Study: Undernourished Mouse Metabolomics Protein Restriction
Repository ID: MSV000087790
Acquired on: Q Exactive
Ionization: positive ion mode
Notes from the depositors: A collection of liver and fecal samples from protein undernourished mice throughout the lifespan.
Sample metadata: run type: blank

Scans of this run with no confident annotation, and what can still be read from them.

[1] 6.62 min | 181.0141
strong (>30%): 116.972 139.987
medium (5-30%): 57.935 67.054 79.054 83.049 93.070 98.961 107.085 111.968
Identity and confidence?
Reads as inorganic or metal-containing ion. Confidence 0.80.

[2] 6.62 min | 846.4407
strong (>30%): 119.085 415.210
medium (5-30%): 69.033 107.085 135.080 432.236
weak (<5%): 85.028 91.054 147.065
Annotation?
Fragments with one fitting formula: 135.080 C9H11O+, 119.085 C9H11+, 107.085 C8H11+, 69.033 C4H5O+.

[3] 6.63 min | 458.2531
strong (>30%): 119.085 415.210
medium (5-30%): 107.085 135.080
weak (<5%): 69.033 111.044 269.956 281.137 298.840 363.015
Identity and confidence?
Best ion formula, uncertain: C26H36NO6+. This ion alone may not settle the call. Confidence 0.58.
Fragment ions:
  m/z 69.033 C4H5O+
  m/z 107.085 C8H11+
  m/z 119.085 C9H11+
  m/z 135.080 C9H11O+
  m/z 281.137 C15H21O5+
  m/z 415.210 C24H31O6+ (loss of C2H5N)

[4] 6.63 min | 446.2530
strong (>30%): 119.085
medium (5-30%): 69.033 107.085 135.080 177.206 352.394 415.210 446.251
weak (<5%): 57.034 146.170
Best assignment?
C25H36NO6+; most likely C25H32O6 as [M+NH4]+. No structure assigned. Confidence 0.88.
Fragment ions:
  m/z 57.034 C3H5O+
  m/z 69.033 C4H5O+
  m/z 107.085 C8H11+
  m/z 119.085 C9H11+
  m/z 135.080 C9H11O+
  m/z 415.210 C24H31O6+ (loss of CH5N)
  m/z 446.251 C25H36NO6+ (precursor)
Ranked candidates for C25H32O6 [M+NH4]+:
  13% Cc1ccc(C2OC(C(O)CO)C3OC(c4ccc(C)c(C)c4)OC(C)C3O2)cc1C
  9% Cc1ccc(C2OC3COC(c4ccc(C(C)C)cc4)OC3C(C(O)CO)O2)cc1C
  5% Cc1ccc(C2OCC3OC(c4ccc(C(C)C)cc4)OC(C(O)CO)C3O2)cc1C
  73% other

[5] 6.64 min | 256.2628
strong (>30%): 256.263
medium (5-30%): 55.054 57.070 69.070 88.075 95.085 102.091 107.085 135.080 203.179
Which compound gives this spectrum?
Composition C16H34NO+; not identified further. Likely class: Fatty Acyls. Confidence 1.00.
Fragment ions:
  m/z 55.054 C4H7+
  m/z 57.070 C4H9+
  m/z 69.070 C5H9+
  m/z 88.075 C4H10NO+
  m/z 95.085 C7H11+
  m/z 102.091 C5H12NO+
  m/z 107.085 C8H11+
  m/z 256.263 C16H34NO+ (precursor)

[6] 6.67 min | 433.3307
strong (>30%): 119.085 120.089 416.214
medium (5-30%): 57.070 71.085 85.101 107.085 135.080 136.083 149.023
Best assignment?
Best ion formula, uncertain: C27H45O4+. Confidence 0.52.
Fragment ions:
  m/z 57.070 C4H9+
  m/z 71.085 C5H11+
  m/z 85.101 C6H13+
  m/z 107.085 C8H11+
  m/z 119.085 C9H11+
  m/z 135.080 C9H11O+
  m/z 149.023 C8H5O3+

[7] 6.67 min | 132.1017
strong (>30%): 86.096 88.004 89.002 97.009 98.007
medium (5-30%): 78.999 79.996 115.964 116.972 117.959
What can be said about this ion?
Composition C6H14NO2+; not identified further. Some main peaks are unassigned, so the spectrum may be mixed.

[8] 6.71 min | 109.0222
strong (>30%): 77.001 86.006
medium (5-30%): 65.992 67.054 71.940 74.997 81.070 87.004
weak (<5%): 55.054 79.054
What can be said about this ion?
Unassigned.
